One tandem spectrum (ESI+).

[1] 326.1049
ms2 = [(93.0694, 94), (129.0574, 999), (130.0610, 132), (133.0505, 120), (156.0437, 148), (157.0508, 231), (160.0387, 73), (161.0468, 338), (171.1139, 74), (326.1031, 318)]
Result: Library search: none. Formula: undetermined. Fragments with one fitting formula: 93.0694 C7H9+. Observed at 351 s.

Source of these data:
Instrument: Xevo G2 Q-Tof
This injection: run type: medium control
Data set: Stachybotrys at
Accession: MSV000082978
